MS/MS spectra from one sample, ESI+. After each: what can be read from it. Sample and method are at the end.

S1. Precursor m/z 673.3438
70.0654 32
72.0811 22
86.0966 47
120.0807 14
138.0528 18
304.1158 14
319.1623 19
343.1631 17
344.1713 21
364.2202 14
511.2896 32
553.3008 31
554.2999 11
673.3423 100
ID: Mass differences fit C6H10O5 to 511.2896. Fragment formulas: 86.0966 C5H12N+, 70.0654 C4H8N+. Ion formula probably C32H50N4NaO10+. Confidence 0.71. It comes off at 2.9 min.

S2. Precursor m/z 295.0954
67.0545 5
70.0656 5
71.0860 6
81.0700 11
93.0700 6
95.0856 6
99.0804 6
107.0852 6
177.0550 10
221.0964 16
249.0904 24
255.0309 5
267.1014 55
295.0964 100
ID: Mass differences fit CO to 267.1014, CH2O2 to 249.0904, C2H2O3 to 221.0964. Fragments with one fitting formula: 93.0700 C7H9+, 81.0700 C6H9+, 71.0860 C5H11+. Tentative formulas, best first: C10H19N2O6S+ 0.22; C13H16ClN4O2+ 0.14. It comes off at 2.9 min.

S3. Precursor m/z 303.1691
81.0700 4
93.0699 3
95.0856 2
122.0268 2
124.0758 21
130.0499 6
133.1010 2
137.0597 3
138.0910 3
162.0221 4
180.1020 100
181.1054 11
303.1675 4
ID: Assigned ions: 180.1020 C10H14NO2+, 130.0499 C5H8NO3+, 124.0758 C7H10NO+. Ion formula probably C17H23N2O3+. Confidence 0.53. It comes off at 2.9 min.

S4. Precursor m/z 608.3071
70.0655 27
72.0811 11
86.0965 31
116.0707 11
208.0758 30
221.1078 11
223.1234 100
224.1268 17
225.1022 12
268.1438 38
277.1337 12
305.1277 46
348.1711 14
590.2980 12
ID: Mass differences fit H2O to 590.2980. Likely formula C32H41N5O7 ([M+H]+, ion C32H42N5O7+). This scan alone may not settle the call. Confidence 0.80. It comes off at 2.9 min.

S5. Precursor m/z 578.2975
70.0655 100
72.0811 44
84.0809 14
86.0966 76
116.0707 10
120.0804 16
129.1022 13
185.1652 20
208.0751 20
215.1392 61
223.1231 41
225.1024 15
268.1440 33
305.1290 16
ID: Fragments with one fitting formula: 86.0966 C5H12N+, 72.0811 C4H10N+, 70.0655 C4H8N+. It comes off at 2.9 min.

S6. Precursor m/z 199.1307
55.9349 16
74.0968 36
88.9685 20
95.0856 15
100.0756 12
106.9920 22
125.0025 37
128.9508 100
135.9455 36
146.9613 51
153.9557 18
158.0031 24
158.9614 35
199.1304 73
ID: Ion formula probably C9H20NaO3+. This ion alone may not settle the call. Some main peaks are unassigned, so the spectrum may be mixed. It comes off at 2.9 min.

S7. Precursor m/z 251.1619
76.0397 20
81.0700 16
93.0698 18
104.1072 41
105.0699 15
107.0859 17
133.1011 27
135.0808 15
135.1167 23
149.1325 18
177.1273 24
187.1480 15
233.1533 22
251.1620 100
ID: Likely formula C15H22O3 ([M+H]+, ion C15H23O3+). This scan alone may not settle the call. Confidence 0.75. It comes off at 2.9 min.

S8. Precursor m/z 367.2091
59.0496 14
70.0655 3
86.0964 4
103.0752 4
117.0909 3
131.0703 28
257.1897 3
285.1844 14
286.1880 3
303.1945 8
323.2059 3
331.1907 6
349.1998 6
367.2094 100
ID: Mass differences fit H2O to 349.1998, CH2O2 + H2O to 303.1945. Fragments with one fitting formula: 86.0964 C5H12N+, 70.0655 C4H8N+, 59.0496 C3H7O+. It comes off at 2.9 min.

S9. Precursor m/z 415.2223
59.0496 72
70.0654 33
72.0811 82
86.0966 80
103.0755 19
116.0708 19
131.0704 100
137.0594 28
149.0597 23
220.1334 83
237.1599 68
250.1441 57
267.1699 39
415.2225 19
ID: Main product ions: 237.1599 C13H21N2O2+, 220.1334 C13H18NO2+, 131.0704 C6H11O3+, 86.0966 C5H12N+, 72.0811 C4H10N+, 59.0496 C3H7O+. Likely formula C23H30N2O5 ([M+H]+, ion C23H31N2O5+). Confidence 0.78. It comes off at 2.9 min.
Candidates for C23H30N2O5 [M+H]+, with the chance of each: 14% COc1cc(CCC(=O)NCCCCNC(=O)CCc2ccc(O)cc2)ccc1O (in silico); 86% not listed

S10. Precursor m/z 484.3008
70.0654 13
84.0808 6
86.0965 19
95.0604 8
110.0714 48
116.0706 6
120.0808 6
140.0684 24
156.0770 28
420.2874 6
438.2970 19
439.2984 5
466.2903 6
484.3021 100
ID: Mass differences fit H2O to 466.2903, CH2O2 to 438.2970, CH2O2 + H2O to 420.2874. Likely formula C24H41N3O7 ([M+H]+, ion C24H42N3O7+). This scan alone may not settle the call. Confidence 0.74. It comes off at 2.9 min.

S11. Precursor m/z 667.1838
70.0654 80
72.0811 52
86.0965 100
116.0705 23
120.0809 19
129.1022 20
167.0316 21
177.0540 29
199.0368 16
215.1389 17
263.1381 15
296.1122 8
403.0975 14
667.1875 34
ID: Fragments with one fitting formula: 86.0965 C5H12N+, 72.0811 C4H10N+, 70.0654 C4H8N+. It comes off at 2.9 min.

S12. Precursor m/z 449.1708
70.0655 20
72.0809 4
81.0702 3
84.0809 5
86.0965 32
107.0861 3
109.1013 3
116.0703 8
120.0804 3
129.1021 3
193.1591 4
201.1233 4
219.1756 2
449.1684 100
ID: Fragments with one fitting formula: 116.0703 C5H10NO2+, 86.0965 C5H12N+, 70.0655 C4H8N+. Tentative formulas, best first: C25H25N2O6+ 0.16. It comes off at 2.9 min.

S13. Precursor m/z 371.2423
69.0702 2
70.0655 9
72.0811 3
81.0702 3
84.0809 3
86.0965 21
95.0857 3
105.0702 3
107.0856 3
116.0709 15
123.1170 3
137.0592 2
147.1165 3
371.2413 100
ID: Fragments with one fitting formula: 116.0709 C5H10NO2+, 86.0965 C5H12N+, 70.0655 C4H8N+. It comes off at 2.9 min.

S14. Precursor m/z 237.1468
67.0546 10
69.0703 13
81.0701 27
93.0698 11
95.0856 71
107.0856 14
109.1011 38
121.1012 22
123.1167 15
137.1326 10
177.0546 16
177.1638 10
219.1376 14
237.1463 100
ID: Fragments with one fitting formula: 109.1011 C8H13+, 95.0856 C7H11+, 81.0701 C6H9+. Tentative formulas, best first: C14H21O3+ 0.79. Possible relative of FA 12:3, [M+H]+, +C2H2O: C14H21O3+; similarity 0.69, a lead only. It comes off at 2.9 min.

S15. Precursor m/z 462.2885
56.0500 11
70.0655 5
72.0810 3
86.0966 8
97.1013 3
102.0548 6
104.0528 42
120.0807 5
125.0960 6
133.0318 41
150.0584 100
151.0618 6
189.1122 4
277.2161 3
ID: Fragment formulas: 150.0584 C5H12NO2S+, 133.0318 C5H9O2S+, 125.0960 C8H13O+, 104.0528 C4H10NS+, 86.0966 C5H12N+, 56.0500 C3H6N+. Ion formula probably C23H44NO6S+. Confidence 0.72. It comes off at 2.9 min.

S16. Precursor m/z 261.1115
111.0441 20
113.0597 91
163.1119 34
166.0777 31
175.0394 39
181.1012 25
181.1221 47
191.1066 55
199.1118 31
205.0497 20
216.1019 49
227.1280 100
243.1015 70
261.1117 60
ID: Mass differences fit H2O to 243.1015, C4H8 to 205.0497. Fragments: 243.1015 C15H15O3+, 113.0597 C6H9O2+. Likely formula C15H16O4 ([M+H]+, ion C15H17O4+). Confidence 0.88. It comes off at 3.0 min.

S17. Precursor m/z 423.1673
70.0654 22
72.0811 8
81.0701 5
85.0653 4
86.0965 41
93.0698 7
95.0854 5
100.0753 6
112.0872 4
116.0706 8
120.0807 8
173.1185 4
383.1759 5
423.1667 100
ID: Ion formula probably C22H28KN2O4+. This ion alone may not settle the call. Confidence 0.63. It comes off at 3.0 min.

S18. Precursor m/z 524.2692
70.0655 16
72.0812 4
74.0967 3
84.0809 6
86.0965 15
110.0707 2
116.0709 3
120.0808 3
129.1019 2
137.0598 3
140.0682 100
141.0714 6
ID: Fragments with one fitting formula: 86.0965 C5H12N+, 84.0809 C5H10N+, 70.0655 C4H8N+. It comes off at 3.0 min.

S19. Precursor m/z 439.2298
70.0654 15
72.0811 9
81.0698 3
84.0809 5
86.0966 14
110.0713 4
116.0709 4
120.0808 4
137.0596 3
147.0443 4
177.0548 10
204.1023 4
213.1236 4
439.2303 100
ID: Tentatively CCC(C)C(NC(=O)C(NC(=O)C(N)Cc1c[nH]c2ccccc12)C(C)C)C(=O)O or a related isomer (C22H32N4O4, [M+Na]+). This ion alone may not settle the call. Confidence 0.51. It comes off at 3.0 min.

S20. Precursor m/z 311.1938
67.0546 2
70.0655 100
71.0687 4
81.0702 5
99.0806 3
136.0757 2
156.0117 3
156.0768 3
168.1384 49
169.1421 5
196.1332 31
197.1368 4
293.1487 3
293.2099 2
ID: Likely formula C16H26N2O4 ([M+H]+, ion C16H27N2O4+). This scan alone may not settle the call. Confidence 0.76. It comes off at 3.0 min.
Candidates for C16H26N2O4 [M+H]+, with the chance of each: 11% CCCCCC(=O)N1CCCC1C(=O)N1CCCC1C(=O)O (in silico); 89% not listed

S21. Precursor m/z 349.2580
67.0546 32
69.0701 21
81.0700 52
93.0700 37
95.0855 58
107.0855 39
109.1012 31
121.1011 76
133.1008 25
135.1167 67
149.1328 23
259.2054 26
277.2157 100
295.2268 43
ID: Mass differences fit 3 H2O to 295.2268. Fragments with one fitting formula: 135.1167 C10H15+, 121.1011 C9H13+, 95.0855 C7H11+. It comes off at 3.0 min.

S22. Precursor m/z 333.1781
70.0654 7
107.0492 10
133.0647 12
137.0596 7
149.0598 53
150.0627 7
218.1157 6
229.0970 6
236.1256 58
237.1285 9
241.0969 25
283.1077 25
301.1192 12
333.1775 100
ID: Fragment formulas: 236.1256 C11H19NNaO3+, 149.0598 C9H9O2+, 133.0647 C9H9O+. Likely formula C16H26N2O4 ([M+Na]+, ion C16H26N2NaO4+). Confidence 0.88. It comes off at 3.0 min.

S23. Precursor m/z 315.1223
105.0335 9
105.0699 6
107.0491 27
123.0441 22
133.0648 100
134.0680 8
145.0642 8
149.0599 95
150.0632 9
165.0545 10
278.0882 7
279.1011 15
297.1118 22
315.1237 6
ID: Mass differences fit H2O to 297.1118, 2 H2O to 279.1011. Fragments: 297.1118 C18H17O4+, 279.1011 C18H15O3+, 149.0599 C9H9O2+, 133.0648 C9H9O+, 123.0441 C7H7O2+, 107.0491 C7H7O+. Tentatively 6-Hydroxyenterolactone, O=C1OCC(Cc2cccc(O)c2)C1Cc1cc(O)ccc1O or a related isomer (C18H18O5, [M+H]+). Confidence 0.52. It comes off at 3.0 min.
Candidates for C18H18O5 [M+H]+, with the chance of each: 26% 5-Hydroxyenterolactone, O=C1OCC(Cc2cccc(O)c2)C1Cc1cc(O)cc(O)c1; 10% 4'-Hydroxyenterolactone, O=C1OCC(Cc2ccc(O)c(O)c2)C1Cc1cccc(O)c1; 8% 4-Hydroxyenterolactone, O=C1OCC(Cc2cccc(O)c2)C1Cc1ccc(O)c(O)c1; 4% 6'-Hydroxyenterolactone, O=C1OCC(Cc2cc(O)ccc2O)C1Cc1cccc(O)c1; 4% 6-Hydroxyenterolactone, O=C1OCC(Cc2cccc(O)c2)C1Cc1cc(O)ccc1O; 48% not listed

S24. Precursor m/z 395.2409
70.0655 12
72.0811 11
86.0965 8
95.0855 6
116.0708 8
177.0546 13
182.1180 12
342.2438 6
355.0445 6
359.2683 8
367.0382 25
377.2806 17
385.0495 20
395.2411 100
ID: Fragments with one fitting formula: 116.0708 C5H10NO2+, 72.0811 C4H10N+, 70.0655 C4H8N+. It comes off at 3.0 min.

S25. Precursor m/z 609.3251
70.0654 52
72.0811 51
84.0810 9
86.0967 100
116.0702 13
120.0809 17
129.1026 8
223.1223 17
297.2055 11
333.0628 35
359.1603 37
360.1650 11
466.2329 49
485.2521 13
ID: Likely formula C33H44N4O7 ([M+H]+, ion C33H45N4O7+). This scan alone may not settle the call. Confidence 0.81. It comes off at 3.1 min.

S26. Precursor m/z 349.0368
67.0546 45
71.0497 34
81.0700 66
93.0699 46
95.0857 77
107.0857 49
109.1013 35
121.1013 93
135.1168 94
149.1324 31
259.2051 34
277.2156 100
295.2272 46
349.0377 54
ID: Ion formula probably C12H14KN4O4S+. This ion alone may not settle the call. Confidence 0.72. It comes off at 3.1 min.

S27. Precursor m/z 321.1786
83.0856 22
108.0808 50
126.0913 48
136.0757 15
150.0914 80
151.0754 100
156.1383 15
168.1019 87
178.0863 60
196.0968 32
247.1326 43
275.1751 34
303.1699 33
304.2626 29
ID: Mass differences fit H2O to 303.1699. Fragments: 178.0863 C10H12NO2+, 168.1019 C9H14NO2+, 151.0754 C9H11O2+, 150.0914 C9H12NO+. Likely formula C17H24N2O4 ([M+H]+, ion C17H25N2O4+). Confidence 0.87. It comes off at 3.1 min.

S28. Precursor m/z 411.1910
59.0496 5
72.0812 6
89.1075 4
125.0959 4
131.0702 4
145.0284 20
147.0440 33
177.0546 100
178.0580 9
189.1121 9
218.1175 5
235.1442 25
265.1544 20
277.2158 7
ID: Fragments: 235.1442 C13H19N2O2+, 177.0546 C10H9O3+, 147.0440 C9H7O2+, 145.0284 C9H5O2+. Likely COc1cc(C=CC(=O)NCCCCNC(=O)C=Cc2ccc(O)cc2)ccc1O (C23H26N2O5, [M+H]+). Likely class: Cinnamic acids and derivatives. Confidence 0.71. It comes off at 3.1 min.
Candidates for C23H26N2O5 [M+H]+, with the chance of each: 71% COc1cc(C=CC(=O)NCCCCNC(=O)C=Cc2ccc(O)cc2)ccc1O; 4% Coumaroyl feruloylputrescine, COc1cc(C=CC(=O)N(CCCCN)C(=O)C=Cc2ccc(O)cc2)ccc1O; 25% not listed

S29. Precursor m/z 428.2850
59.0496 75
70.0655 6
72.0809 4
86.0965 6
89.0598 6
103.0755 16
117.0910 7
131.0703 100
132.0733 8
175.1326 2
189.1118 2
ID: Fragments: 131.0703 C6H11O3+, 117.0910 C6H13O2+, 103.0755 C5H11O2+, 59.0496 C3H7O+. Likely formula C19H38O9 ([M+NH4]+, ion C19H42NO9+). Confidence 0.86. It comes off at 3.1 min.

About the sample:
Species: Mus musculus
MS platform: Q Exactive
Material: feces
Strain: C57BL/6N
Method: C18 UHPLC, Q Exactive, positive mode
Project: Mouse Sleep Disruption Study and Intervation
